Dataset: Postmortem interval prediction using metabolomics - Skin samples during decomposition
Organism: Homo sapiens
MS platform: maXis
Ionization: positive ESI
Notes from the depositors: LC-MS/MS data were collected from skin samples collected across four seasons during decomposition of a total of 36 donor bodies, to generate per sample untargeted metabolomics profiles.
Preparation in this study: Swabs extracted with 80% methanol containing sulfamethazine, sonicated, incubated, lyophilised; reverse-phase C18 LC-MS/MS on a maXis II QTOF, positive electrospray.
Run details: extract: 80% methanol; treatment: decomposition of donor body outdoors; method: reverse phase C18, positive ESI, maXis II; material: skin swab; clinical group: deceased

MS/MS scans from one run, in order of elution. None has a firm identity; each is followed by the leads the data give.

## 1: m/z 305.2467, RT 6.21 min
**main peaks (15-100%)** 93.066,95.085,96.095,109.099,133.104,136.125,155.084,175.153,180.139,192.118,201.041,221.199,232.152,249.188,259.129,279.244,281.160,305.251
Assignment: Ion formula C20H33O2+; adduct and structure open. A better scan would help confirm this. Much of the strong signal is not assigned to this ion.

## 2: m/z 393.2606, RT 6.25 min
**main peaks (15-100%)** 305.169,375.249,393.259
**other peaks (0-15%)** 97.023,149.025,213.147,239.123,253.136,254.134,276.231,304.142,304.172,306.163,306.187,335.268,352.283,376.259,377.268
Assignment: Mass differences fit H2O to 375.249. Candidate ion formulas, none certain: C18H37N2O7+, score 0.12. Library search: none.

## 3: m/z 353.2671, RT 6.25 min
**main peaks (15-100%)** 105.070 [C8H9+],109.104,151.118,155.110,157.126,165.131,179.136,213.149 [C12H21O3+],229.143 [C12H21O4+],253.178 [C15H25O3+],254.161,254.191,259.195,262.224,277.219 [C18H29O2+ (C3H8O2 lost)],335.259 [C21H35O3+ (H2O lost)],336.241,353.265 [precursor]
Assignment: Tentative composition C21H37O4+. Confidence 0.69.

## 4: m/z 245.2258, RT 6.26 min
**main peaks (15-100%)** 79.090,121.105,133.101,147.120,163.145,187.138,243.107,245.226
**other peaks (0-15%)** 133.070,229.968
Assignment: Tentative composition C18H29+. This ion alone may not settle the call.

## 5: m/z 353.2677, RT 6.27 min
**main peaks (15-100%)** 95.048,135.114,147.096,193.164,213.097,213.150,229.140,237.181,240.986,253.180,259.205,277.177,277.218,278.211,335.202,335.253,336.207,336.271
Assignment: No formula scored well. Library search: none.

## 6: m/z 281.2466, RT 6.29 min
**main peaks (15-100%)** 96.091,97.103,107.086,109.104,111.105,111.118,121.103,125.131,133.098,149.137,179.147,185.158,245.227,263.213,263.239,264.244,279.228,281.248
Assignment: Ion formula C18H33O2+; adduct and structure open. Much of the strong signal is not assigned to this ion.

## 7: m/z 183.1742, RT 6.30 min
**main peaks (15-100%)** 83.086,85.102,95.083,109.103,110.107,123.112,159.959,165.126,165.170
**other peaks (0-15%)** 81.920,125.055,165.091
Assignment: Ion formula C12H23O+; adduct and structure open. A better scan would help confirm this. Much of the strong signal is not assigned to this ion.

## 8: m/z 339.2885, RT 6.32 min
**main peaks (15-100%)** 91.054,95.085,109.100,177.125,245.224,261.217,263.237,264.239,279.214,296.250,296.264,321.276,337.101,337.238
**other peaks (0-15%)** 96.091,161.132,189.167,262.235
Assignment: Tentative composition C21H39O3+. Much of the strong signal is not assigned to this ion.

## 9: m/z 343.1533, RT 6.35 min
**main peaks (15-100%)** 105.035 [C7H5O+],163.074 [C10H11O2+],341.267
**other peaks (0-15%)** 163.019,164.079
Assignment: Tentatively Di(propylene glycol) dibenzoate, CC(COCC(C)OC(=O)c1ccccc1)OC(=O)c1ccccc1 or a related isomer (C20H22O5, [M+H]+). A better scan would help confirm this. Confidence 0.70.
Possible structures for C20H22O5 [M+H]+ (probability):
- Di(propylene glycol) dibenzoate, CC(COCC(C)OC(=O)c1ccccc1)OC(=O)c1ccccc1 (0.38)
- 2-(2-benzoyloxypropoxy)propyl benzoate, CC(COC(=O)c1ccccc1)OCC(C)OC(=O)c1ccccc1 (0.09)
- 3-(3-benzoyloxypropoxy)propyl benzoate, O=C(OCCCOCCCOC(=O)c1ccccc1)c1ccccc1 (0.05)
- not listed (0.48)

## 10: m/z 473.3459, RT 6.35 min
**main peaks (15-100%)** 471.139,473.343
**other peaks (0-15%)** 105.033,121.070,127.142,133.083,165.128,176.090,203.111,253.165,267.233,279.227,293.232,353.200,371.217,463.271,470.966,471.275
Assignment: Tentative composition C26H49O7+. A better scan would help confirm this.

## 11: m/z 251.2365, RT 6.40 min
**main peaks (15-100%)** 169.159 [C11H21O+ (C6H10 lost)],251.236 [precursor]
**other peaks (0-15%)** 81.072,93.069,95.088,99.081 [C6H11O+],109.099,121.102 [C9H13+],135.083,135.120,141.123,169.124,170.152,183.174 [C12H23O+ (C5H8 lost)],187.172,233.190,233.222
Assignment: Ion formula C17H31O+; adduct and structure open. A better scan would help confirm this. Confidence 0.92.

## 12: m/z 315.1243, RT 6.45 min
**main peaks (15-100%)** 105.032 [C7H5O+],149.060 [C9H9O2+],150.061,279.230
**other peaks (0-15%)** 99.080 [C6H11O+],108.093,155.081,156.118,175.114,176.088,179.182,183.134,261.173,273.194,279.090,280.224,295.130,297.247
Assignment: C18H19O5+; most likely C18H18O5 as [M+H]+. No structure assigned. A better scan would help confirm this. Confidence 0.79.
Possible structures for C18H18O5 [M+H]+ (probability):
- Diethylene glycol dibenzoate, O=C(OCCOCCOC(=O)c1ccccc1)c1ccccc1 (0.29)
- not listed (0.71)

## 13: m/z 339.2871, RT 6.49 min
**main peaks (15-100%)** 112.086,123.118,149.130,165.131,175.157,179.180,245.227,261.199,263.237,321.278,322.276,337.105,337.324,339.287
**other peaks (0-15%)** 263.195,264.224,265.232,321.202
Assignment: Ion formula C21H39O3+; adduct and structure open. A better scan would help confirm this. Much of the strong signal is not assigned to this ion.

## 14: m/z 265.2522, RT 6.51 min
**main peaks (15-100%)** 247.245 [C18H31+ (H2O lost)],265.253 [precursor]
**other peaks (0-15%)** 83.089,85.103 [C6H13+],95.085 [C7H11+],98.107,100.084,107.089,109.100 [C8H13+],111.116 [C8H15+],121.101 [C9H13+],123.119,135.118 [C10H15+],137.126,169.165,191.183,192.181,248.245
Assignment: Tentative composition C18H33O+. Confidence 0.86.

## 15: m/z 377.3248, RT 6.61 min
**main peaks (15-100%)** 133.086,195.123 [C8H19O5+],377.326 [precursor]
**other peaks (0-15%)** 85.103 [C6H13+],89.061,107.071 [C4H11O3+],111.122,113.127,128.146,133.062,134.087,147.118 [C11H15+],177.088,177.110,195.082,196.110,196.131,271.260
Assignment: C21H45O5+; most likely C21H44O5 as [M+H]+. No structure assigned. A better scan would help confirm this. Confidence 0.89.
Possible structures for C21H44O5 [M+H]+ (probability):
- 2-[2-[2-(2-tridecoxyethoxy)ethoxy]ethoxy]ethanol, CCCCCCCCCCCCCOCCOCCOCCOCCO (0.30)
- 1-[2-[2-[2-(2-hexoxyethoxy)ethoxy]ethoxy]ethoxy]heptane, CCCCCCCOCCOCCOCCOCCOCCCCCC (0.04)
- 1-[2-[2-[2-(2-pentoxyethoxy)ethoxy]ethoxy]ethoxy]octane, CCCCCCCCOCCOCCOCCOCCOCCCCC (0.04)
- 2-[2-[2-(2-tridecan-5-yloxyethoxy)ethoxy]ethoxy]ethanol, CCCCCCCCC(CCCC)OCCOCCOCCOCCO (0.03)
- 2-[2-[2-(2-tridecan-7-yloxyethoxy)ethoxy]ethoxy]ethanol, CCCCCCC(CCCCCC)OCCOCCOCCOCCO (0.03)
- not listed (0.56)

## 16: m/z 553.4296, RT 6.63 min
**main peaks (15-100%)** 89.058 [C4H9O2+],133.087 [C6H13O3+],177.112 [C8H17O4+],179.130 [C8H19O4+],221.140 [C10H21O5+],271.262 [C17H35O2+],315.273,371.227 [C16H35O9+],553.429 [precursor]
**other peaks (0-15%)** 111.120,113.126,117.088,178.119,183.213 [C13H27+],265.157,283.173,372.231,509.410 [C27H57O8+ (C2H4O lost)]
Assignment: Tentative composition C29H61O9+. Confidence 0.59.

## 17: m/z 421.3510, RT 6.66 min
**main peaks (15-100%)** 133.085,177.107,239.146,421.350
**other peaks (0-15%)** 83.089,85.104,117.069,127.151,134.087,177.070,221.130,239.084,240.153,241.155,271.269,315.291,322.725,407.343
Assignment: Ion formula C23H49O6+; adduct and structure open. A better scan would help confirm this.

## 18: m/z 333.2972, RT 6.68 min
**main peaks (15-100%)** 85.102 [C6H13+],89.060,113.133 [C8H17+],133.087,151.097 [C6H15O4+],333.300 [precursor]
**other peaks (0-15%)** 88.890,90.064,95.089,129.096,151.043,151.068,152.100,183.201,270.204,299.254,313.102,317.178
Assignment: Tentatively 2-[2-(2-tridecoxyethoxy)ethoxy]ethanol, CCCCCCCCCCCCCOCCOCCOCCO or a related isomer (C19H40O4, [M+H]+). Likely class: Organooxygen compounds. Confidence 0.51.
Possible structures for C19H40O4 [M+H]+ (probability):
- 2-[2-(2-tridecoxyethoxy)ethoxy]ethanol, CCCCCCCCCCCCCOCCOCCOCCO (0.41)
- not listed (0.59)

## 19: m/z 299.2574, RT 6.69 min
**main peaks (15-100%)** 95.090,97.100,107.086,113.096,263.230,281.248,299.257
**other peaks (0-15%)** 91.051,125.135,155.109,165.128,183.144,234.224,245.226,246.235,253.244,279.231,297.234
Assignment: Tentative composition C18H35O3+.

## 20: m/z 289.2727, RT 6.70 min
**main peaks (15-100%)** 85.103,99.117 [C7H15+],107.070 [C4H11O3+],113.134 [C8H17+],127.148 [C9H19+]
**other peaks (0-15%)** 89.057,89.065,90.061,98.106,108.072,111.104,141.163 [C10H21+],171.140,183.207,213.080,249.182,265.182,270.117
Assignment: C17H37O3+; most likely C17H36O3 as [M+H]+. No structure assigned. A better scan would help confirm this. Confidence 0.88.
Possible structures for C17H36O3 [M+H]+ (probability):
- 2-(2-tridecoxyethoxy)ethanol, CCCCCCCCCCCCCOCCOCCO (0.10)
- not listed (0.90)

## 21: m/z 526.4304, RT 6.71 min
**main peaks (15-100%)** 133.087,327.202 [C14H31O8+],509.401 [C27H57O8+ (NH3 lost)],510.400 [C26H56NO8+ (CH4 lost)],526.427 [precursor]
**other peaks (0-15%)** 111.128,177.080,177.112,215.176,293.205,299.250,315.299,377.326 [C21H45O5+],465.342,509.317,510.369,511.407,524.304
Assignment: Tentative composition C27H60NO8+. Likely class: Organooxygen compounds. A better scan would help confirm this. Confidence 0.90.

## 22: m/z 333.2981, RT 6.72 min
**main peaks (15-100%)** 89.062,133.089,151.098 [C6H15O4+],152.102,183.209,333.299 [precursor]
**other peaks (0-15%)** 85.106,99.116 [C7H15+],107.066,111.120,127.136,131.062,141.166,149.062,150.054,233.206,235.075,271.253
Assignment: C19H41O4+; most likely C19H40O4 as [M+H]+. No structure assigned. A better scan would help confirm this. Confidence 0.81.
Possible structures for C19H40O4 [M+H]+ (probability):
- 2-[2-(2-tridecoxyethoxy)ethoxy]ethanol, CCCCCCCCCCCCCOCCOCCOCCO (0.27)
- not listed (0.73)

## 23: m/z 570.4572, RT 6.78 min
**main peaks (15-100%)** 133.087 [C6H13O3+],177.113 [C8H17O4+],509.407 [C27H57O8+ (C2H7NO lost)],553.430 [C29H61O9+ (NH3 lost)],570.456 [precursor]
**other peaks (0-15%)** 183.209 [C13H27+],191.096,227.237 [C15H31O+],271.228 [C16H31O3+],271.259,315.297,371.227 [C16H35O9+],373.234,391.225,509.334,510.398 [C26H56NO8+ (C3H8O lost)],554.413,568.362
Assignment: Tentative composition C29H64NO9+. The call may need more than this one scan. Confidence 0.71.
Possible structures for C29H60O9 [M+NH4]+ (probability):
- CCCCCCCCCCCCCOCCOCCOCCOCCOCCOCCOCCOCCO (0.27)
- CCCCCCCCCCCC(C)OCCOCCOCCOCCOCCOCCOCCOCCO (0.09)
- CC(C)CCCCCCCCCCOCCOCCOCCOCCOCCOCCOCCOCCO (0.03)
- not listed (0.61)

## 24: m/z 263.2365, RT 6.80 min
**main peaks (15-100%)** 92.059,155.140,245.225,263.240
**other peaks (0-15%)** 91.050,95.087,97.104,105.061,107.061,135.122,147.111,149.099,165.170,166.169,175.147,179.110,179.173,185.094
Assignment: Ion formula C18H31O+; adduct and structure open. A better scan would help confirm this.

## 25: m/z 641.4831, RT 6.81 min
**main peaks (15-100%)** 89.060 [C4H9O2+],133.087 [C6H13O3+],177.110,183.213,221.138 [C10H21O5+],271.261 [C17H35O2+],283.173 [C12H27O7+],315.289 [C19H39O3+],459.272,641.481 [precursor]
**other peaks (0-15%)** 117.094,177.076 [C7H13O5+],227.239 [C15H31O+],239.145 [C17H19O+],265.159 [C19H21O+],309.189 [C14H29O7+],353.200,460.290
Assignment: Tentative composition C33H69O11+. A better scan would help confirm this. Confidence 0.73.
Possible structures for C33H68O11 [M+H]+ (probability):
- C13-Alcohol-10-ethoxylate, CCCCCCCCCCCCCOCCOCCOCCOCCOCCOCCOCCOCCOCCOCCO (0.24)
- CCCCCCCCCCCC(C)OCCOCCOCCOCCOCCOCCOCCOCCOCCOCCO (0.08)
- CC(C)CCCCCCCCCCOCCOCCOCCOCCOCCOCCOCCOCCOCCOCCO (0.04)
- not listed (0.64)
